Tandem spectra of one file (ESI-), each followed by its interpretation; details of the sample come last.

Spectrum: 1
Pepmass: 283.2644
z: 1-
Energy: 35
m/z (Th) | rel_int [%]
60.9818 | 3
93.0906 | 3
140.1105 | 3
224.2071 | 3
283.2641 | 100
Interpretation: Best ion formula, uncertain: C18H35O2-. Observed at 2.1 min.

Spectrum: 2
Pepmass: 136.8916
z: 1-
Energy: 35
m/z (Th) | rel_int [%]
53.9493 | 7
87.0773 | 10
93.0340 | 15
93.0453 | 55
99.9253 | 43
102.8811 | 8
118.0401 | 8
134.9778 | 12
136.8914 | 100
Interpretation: Likely inorganic or metal-containing ion. This scan alone may not settle the call. Estimated probability 0.78. Observed at 2.1 min.

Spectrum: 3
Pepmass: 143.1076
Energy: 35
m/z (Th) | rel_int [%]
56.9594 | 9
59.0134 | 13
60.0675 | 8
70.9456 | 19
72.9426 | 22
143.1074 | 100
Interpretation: Best ion formula, uncertain: C8H15O2-. The spectrum may be mixed. Observed at 2.2 min.

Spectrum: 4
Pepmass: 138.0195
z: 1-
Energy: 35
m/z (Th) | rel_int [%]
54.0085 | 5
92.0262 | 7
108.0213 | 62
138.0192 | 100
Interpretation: Likely formula C6H5NO3 ([M-H]-, ion C6H4NO3-). Observed at 2.2 min.

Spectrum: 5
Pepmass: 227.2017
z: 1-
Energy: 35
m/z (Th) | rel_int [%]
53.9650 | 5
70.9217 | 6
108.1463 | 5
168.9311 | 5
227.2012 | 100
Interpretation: Best ion formula, uncertain: C14H27O2-. Observed at 2.2 min.

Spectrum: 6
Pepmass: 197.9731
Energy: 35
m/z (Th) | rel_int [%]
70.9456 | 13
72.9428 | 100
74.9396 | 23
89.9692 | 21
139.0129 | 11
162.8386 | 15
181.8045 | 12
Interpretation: Likely inorganic or metal-containing ion. Estimated probability 0.80. Observed at 2.2 min.

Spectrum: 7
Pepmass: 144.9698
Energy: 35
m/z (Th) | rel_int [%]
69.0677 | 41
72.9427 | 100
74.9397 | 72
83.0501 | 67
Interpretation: Likely inorganic or metal-containing ion. Estimated probability 0.80. Observed at 2.2 min.

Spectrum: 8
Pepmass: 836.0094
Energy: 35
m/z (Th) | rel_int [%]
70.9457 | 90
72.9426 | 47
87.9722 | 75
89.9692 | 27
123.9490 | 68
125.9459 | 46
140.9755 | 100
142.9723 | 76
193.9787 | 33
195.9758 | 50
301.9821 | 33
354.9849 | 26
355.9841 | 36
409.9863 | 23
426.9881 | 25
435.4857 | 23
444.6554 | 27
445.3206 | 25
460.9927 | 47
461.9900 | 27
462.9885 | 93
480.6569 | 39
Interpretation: Likely multiply charged ion. This ion alone may not settle the call. Estimated probability 0.90. The spectrum may be mixed. Observed at 2.2 min.

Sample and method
Source: Vibrio cholerae
Mass spectrometer: Thermo Fusion Orbitrap
Sample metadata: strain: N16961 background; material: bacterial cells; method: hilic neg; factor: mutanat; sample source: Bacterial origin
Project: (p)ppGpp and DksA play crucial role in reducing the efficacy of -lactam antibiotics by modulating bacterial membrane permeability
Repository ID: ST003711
